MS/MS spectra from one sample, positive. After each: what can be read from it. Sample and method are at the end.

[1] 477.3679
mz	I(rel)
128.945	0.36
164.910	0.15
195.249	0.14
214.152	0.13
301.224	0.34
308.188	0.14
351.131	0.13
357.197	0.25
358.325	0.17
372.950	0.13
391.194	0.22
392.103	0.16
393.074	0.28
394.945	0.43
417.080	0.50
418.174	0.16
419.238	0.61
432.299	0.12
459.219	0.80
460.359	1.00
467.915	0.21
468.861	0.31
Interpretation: Tentative composition C28H49N2O4+. Some main peaks are unassigned, so the spectrum may be mixed. Retention time: 13.2 min.

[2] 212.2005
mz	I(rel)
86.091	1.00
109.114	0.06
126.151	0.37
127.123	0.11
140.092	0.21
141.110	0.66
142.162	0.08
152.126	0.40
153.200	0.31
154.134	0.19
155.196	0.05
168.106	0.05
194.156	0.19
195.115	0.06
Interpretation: Tentative composition C13H26NO+. Some main peaks are unassigned, so the spectrum may be mixed. Retention time: 23.3 min.

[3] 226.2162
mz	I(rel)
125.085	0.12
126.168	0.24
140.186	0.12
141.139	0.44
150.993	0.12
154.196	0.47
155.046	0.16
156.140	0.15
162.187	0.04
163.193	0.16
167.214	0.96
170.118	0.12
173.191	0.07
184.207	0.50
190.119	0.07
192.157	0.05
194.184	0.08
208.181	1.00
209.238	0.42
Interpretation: Tentative composition C14H28NO+. Some main peaks are unassigned, so the spectrum may be mixed. Retention time: 6.9 min.

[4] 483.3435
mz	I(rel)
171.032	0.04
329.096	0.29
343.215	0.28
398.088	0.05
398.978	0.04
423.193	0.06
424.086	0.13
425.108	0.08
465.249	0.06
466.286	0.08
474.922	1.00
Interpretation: Tentative composition C29H48NaO4+. Another ion of the same compound would help confirm this. Retention time: 16.8 min.

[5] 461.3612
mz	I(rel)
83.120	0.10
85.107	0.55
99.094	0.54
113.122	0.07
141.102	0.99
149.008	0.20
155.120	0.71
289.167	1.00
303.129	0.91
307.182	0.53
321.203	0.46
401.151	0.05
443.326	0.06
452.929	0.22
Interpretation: Tentative composition C29H49O4+. A better scan would help confirm this. Some main peaks are unassigned, so the spectrum may be mixed. Retention time: 24.3 min.

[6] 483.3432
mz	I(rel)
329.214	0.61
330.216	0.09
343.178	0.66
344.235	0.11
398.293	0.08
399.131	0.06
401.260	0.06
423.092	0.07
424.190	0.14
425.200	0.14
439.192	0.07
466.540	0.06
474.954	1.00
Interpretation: Composition C29H48NaO4+; not identified further. Another ion of the same compound would help confirm this. Retention time: 16.0 min.

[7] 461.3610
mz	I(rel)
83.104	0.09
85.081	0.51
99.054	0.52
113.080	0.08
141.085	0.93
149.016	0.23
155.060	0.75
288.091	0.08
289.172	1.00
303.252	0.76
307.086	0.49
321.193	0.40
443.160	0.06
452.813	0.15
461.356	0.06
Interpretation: Tentative composition C27H50NaO4+. Another ion of the same compound would help confirm this. Some main peaks are unassigned, so the spectrum may be mixed. Retention time: 23.4 min.

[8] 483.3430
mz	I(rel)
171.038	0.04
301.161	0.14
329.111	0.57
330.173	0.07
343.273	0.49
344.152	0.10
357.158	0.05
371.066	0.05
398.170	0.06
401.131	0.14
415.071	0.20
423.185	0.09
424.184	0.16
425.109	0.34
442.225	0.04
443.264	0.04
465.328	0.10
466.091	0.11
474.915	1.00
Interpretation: Tentative composition C29H48NaO4+. Another ion of the same compound would help confirm this. Retention time: 32.1 min.

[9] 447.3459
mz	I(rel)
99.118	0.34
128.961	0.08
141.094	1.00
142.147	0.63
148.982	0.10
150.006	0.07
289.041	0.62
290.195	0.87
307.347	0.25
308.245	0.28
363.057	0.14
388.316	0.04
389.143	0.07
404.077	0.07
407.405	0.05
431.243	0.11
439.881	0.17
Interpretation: Tentative composition C28H47O4+. Some main peaks are unassigned, so the spectrum may be mixed. Retention time: 6.6 min.

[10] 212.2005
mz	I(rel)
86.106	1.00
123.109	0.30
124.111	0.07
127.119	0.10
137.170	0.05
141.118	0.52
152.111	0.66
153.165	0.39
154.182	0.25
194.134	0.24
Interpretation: Tentative composition C13H26NO+. A better scan would help confirm this. Some main peaks are unassigned, so the spectrum may be mixed. Retention time: 22.1 min.

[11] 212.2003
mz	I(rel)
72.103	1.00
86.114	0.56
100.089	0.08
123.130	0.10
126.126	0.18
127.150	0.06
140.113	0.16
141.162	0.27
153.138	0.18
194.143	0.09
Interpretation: Tentative composition C13H26NO+. Some main peaks are unassigned, so the spectrum may be mixed. Retention time: 26.8 min.

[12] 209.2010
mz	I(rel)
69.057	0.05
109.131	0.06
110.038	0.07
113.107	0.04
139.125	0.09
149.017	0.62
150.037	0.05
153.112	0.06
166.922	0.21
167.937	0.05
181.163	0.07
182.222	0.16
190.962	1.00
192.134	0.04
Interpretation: Composition C13H25N2+; not identified further. A better scan would help confirm this. Some main peaks are unassigned, so the spectrum may be mixed. Retention time: 8.8 min.

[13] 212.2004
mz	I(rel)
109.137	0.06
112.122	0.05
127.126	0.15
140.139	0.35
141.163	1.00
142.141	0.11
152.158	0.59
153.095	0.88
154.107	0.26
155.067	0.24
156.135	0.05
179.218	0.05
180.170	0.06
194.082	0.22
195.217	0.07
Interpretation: Tentative composition C13H26NO+. Some main peaks are unassigned, so the spectrum may be mixed. Retention time: 24.2 min.

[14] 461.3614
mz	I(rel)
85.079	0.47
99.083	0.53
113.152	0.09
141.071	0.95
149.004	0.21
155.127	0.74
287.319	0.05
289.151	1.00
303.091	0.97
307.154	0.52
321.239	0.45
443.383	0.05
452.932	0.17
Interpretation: Tentative composition C29H49O4+. Another ion of the same compound would help confirm this. Some main peaks are unassigned, so the spectrum may be mixed. Retention time: 20.6 min.

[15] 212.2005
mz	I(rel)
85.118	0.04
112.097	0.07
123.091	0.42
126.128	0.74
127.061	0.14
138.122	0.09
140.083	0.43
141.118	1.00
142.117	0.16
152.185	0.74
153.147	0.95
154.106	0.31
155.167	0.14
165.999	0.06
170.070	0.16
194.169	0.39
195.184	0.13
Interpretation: Tentative composition C13H26NO+. A better scan would help confirm this. Some main peaks are unassigned, so the spectrum may be mixed. Retention time: 21.7 min.

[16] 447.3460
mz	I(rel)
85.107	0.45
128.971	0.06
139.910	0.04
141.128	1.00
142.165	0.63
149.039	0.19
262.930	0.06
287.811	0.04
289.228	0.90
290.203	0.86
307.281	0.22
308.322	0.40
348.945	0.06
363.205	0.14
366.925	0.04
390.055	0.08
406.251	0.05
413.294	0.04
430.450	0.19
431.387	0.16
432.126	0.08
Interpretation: Tentative composition C28H47O4+. Some main peaks are unassigned, so the spectrum may be mixed. Retention time: 9.8 min.

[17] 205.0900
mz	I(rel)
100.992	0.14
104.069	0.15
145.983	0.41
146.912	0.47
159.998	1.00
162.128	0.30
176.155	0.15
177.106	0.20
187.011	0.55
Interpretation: No annotation. Retention time: 33.4 min.

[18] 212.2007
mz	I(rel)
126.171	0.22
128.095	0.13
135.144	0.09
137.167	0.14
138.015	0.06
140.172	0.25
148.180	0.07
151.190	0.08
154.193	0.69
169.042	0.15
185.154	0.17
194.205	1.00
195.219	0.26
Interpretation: Tentative composition C13H26NO+. Some main peaks are unassigned, so the spectrum may be mixed. Retention time: 8.0 min.

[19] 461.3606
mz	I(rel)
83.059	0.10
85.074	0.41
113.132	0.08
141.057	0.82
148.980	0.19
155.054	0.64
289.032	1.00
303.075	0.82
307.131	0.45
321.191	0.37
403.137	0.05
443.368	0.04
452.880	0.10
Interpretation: Tentative composition C29H49O4+. Another ion of the same compound would help confirm this. Some main peaks are unassigned, so the spectrum may be mixed. Retention time: 28.1 min.

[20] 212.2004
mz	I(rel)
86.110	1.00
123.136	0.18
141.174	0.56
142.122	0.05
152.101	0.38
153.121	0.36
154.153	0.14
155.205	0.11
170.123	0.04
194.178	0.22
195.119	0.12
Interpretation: Tentative composition C13H26NO+. Some main peaks are unassigned, so the spectrum may be mixed. Retention time: 22.8 min.

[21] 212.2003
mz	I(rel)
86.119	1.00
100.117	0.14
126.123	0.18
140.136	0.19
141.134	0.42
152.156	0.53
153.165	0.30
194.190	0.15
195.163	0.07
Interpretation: Tentative composition C13H26NO+. Some main peaks are unassigned, so the spectrum may be mixed. Retention time: 27.2 min.

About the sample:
Instrument: LTQ Velos ETD
Sample: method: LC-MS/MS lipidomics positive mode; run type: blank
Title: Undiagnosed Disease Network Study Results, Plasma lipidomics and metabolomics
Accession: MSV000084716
